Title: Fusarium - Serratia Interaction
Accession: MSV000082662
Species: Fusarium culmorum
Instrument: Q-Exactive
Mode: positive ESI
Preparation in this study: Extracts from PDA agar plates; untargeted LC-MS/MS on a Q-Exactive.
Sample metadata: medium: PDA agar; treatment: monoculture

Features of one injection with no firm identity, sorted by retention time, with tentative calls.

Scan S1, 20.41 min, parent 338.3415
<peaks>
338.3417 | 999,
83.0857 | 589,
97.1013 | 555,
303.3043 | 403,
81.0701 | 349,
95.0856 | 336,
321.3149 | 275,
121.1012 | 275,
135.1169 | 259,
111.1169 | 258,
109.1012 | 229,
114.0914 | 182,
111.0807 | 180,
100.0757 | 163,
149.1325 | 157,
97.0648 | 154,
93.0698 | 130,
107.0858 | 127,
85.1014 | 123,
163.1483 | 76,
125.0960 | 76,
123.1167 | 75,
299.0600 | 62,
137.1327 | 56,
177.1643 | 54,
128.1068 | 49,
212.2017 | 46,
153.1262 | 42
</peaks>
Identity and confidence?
Mass differences fit NH3 to 321.3149, H2O + NH3 to 303.3043. Fragment formulas: 321.3149 C22H41O+, 303.3043 C22H39+, 97.1013 C7H13+, 95.0856 C7H11+, 83.0857 C6H11+, 81.0701 C6H9+. Likely formula C22H43NO ([M+H]+, ion C22H44NO+). Likely class: Fatty Acyls. (p = 0.97)

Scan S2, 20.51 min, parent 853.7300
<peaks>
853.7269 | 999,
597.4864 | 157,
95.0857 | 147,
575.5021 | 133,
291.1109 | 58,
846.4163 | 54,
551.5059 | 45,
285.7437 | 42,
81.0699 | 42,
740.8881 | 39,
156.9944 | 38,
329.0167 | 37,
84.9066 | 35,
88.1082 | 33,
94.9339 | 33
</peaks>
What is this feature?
Fragment formulas: 597.4864 C39H65O4+, 95.0857 C7H11+. Likely formula C55H96O6 ([M+H]+, ion C55H97O6+). Likely class: Glycerolipids. (p = 0.74)

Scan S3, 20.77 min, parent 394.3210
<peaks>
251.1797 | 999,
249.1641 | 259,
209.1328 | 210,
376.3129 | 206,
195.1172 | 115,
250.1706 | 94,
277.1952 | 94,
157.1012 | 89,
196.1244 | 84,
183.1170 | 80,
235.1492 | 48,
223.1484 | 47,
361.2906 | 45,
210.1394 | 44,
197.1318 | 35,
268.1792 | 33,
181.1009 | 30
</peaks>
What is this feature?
Small ions: 157.1012 C12H13+. Candidate ion formulas, none certain: C26H40N3+ (75% of fragment height). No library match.

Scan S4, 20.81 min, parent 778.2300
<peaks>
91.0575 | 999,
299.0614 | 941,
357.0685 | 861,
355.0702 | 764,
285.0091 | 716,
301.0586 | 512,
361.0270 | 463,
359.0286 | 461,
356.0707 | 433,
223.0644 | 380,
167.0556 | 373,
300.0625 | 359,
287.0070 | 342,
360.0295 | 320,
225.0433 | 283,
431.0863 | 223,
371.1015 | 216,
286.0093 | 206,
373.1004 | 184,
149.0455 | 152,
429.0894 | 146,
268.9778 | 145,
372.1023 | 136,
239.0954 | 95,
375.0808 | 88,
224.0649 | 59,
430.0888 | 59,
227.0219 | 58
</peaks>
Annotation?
Likely siloxane background ion. (p = 0.95)

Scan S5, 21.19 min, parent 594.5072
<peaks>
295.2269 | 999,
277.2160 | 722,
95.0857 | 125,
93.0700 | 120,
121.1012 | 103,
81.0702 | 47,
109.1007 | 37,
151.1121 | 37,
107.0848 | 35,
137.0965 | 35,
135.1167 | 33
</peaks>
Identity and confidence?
Fragment formulas: 295.2269 C18H31O3+, 277.2160 C18H29O2+, 95.0857 C7H11+. Likely formula C36H64O5 ([M+NH4]+, ion C36H68NO5+). (p = 0.88)

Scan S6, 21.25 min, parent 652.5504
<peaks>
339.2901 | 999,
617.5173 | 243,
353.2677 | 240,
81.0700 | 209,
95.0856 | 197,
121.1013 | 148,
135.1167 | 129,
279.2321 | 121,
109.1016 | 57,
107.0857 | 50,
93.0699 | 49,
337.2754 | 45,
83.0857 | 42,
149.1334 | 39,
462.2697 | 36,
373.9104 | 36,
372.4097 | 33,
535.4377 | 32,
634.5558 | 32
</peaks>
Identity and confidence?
Fragments: 353.2677 C21H37O4+, 339.2901 C21H39O3+, 95.0856 C7H11+, 81.0700 C6H9+. Ion formula probably C39H74NO6+.

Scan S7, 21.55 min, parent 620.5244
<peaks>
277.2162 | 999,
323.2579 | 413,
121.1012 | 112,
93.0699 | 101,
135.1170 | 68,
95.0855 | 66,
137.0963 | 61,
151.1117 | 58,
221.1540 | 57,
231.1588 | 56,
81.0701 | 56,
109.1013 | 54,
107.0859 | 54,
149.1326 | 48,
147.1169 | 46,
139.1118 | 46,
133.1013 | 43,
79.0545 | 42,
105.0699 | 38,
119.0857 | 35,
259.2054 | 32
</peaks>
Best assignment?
Candidate ion formulas, none certain: C38H70NO5+ (100% of fragment height). The first would be C38H66O5 as [M+NH4]+. Assuming C38H70NO5+: peaks explained: 323.2579 C20H35O3+, 277.2162 C18H29O2+, 121.1012 C9H13+. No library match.

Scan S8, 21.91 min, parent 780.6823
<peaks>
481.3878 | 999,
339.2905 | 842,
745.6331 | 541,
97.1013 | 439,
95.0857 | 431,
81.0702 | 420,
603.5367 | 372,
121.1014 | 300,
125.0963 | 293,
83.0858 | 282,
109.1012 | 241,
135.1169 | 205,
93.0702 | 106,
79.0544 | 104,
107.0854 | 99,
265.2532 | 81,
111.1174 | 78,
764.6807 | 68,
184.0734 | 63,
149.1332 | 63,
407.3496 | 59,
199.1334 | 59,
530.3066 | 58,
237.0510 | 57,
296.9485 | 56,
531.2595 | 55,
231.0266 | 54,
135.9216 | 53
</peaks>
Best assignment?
Small ions: 125.0963 C8H13O+, 121.1014 C9H13+, 97.1013 C7H13+, 95.0857 C7H11+, 81.0702 C6H9+. Formula: undetermined. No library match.

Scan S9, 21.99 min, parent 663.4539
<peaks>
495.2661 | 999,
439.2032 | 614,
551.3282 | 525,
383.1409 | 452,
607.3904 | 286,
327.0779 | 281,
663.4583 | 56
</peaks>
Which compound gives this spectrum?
Mass differences fit C4H8 to 607.3904. Fragment formulas: 495.2661 C30H40O4P+, 439.2032 C26H32O4P+. Likely Tris(2,4-di-tert-butylphenyl)phosphate, CC(C)(C)c1ccc(OP(=O)(Oc2ccc(C(C)(C)C)cc2C(C)(C)C)Oc2ccc(C(C)(C)C)cc2C(C)(C)C)c(C(C)(C)C)c1 (C42H63O4P, [M+H]+). Likely class: Organic phosphoric acids and derivatives. (p = 0.77).
Ranked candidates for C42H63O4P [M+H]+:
  Tris(2,4-di-tert-butylphenyl)phosphate, CC(C)(C)c1ccc(OP(=O)(Oc2ccc(C(C)(C)C)cc2C(C)(C)C)Oc2ccc(C(C)(C)C)cc2C(C)(C)C)c(C(C)(C)C)c1: 77%
  tris(3,5-ditert-butylphenyl) phosphate, CC(C)(C)c1cc(OP(=O)(Oc2cc(C(C)(C)C)cc(C(C)(C)C)c2)Oc2cc(C(C)(C)C)cc(C(C)(C)C)c2)cc(C(C)(C)C)c1: 4%
  other: 19%

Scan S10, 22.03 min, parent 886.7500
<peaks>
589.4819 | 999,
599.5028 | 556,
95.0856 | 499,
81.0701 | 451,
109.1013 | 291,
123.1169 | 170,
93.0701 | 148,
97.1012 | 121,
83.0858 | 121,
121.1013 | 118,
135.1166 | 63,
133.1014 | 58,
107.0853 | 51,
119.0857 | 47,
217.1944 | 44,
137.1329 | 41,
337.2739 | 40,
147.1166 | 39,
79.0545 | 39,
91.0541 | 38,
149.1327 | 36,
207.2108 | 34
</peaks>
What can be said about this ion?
Fragment formulas: 599.5028 C39H67O4+, 589.4819 C37H65O5+. Ion formula probably C55H100NO7+.

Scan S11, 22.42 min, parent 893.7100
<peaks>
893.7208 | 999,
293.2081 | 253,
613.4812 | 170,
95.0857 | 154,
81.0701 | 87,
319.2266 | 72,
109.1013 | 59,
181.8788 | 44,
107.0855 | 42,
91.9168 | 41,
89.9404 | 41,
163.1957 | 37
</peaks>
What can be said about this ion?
Small ions: 109.1013 C8H13+, 107.0855 C8H11+, 95.0857 C7H11+, 81.0701 C6H9+. Formula: undetermined. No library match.

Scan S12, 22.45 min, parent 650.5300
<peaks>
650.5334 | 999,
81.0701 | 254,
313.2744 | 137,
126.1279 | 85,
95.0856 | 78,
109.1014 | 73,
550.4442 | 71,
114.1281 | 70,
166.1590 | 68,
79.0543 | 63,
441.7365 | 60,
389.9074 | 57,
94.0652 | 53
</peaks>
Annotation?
Small ions: 126.1279 C8H16N+, 114.1281 C7H16N+, 109.1014 C8H13+, 95.0856 C7H11+, 81.0701 C6H9+. Candidate ion formulas, none certain: C34H72N3O8+ (86% of fragment height). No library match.

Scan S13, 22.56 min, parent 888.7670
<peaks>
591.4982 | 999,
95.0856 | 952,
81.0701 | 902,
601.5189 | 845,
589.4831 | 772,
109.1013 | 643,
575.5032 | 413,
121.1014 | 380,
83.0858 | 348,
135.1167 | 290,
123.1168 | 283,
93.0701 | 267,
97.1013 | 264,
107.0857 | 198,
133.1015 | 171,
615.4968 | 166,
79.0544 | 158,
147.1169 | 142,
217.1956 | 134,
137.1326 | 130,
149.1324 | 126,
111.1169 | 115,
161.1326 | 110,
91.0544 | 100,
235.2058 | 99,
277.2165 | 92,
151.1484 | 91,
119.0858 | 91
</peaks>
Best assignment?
Main product ions: 591.4982 C37H67O5+, 95.0856 C7H11+, 81.0701 C6H9+. Ion formula probably C55H102NO7+.

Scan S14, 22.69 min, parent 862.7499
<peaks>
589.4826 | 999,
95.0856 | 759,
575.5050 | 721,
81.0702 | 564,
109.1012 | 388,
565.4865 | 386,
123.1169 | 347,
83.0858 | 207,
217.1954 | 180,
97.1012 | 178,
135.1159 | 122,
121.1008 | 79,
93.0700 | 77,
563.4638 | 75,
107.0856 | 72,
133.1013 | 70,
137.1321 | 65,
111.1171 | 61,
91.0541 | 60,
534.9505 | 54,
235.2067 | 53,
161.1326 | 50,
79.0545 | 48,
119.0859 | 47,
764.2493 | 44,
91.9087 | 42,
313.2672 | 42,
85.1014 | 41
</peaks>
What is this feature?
Fragments: 589.4826 C37H65O5+, 575.5050 C37H67O4+, 95.0856 C7H11+. Likely formula C53H96O7 ([M+NH4]+, ion C53H100NO7+). Likely class: Glycerolipids. (p = 0.95)

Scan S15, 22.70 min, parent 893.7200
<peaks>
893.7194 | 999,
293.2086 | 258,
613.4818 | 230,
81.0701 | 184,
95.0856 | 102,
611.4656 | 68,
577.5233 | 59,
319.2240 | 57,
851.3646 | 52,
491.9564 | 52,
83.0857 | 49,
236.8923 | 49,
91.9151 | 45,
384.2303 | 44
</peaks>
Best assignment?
Ion formula probably C55H98NaO7+.
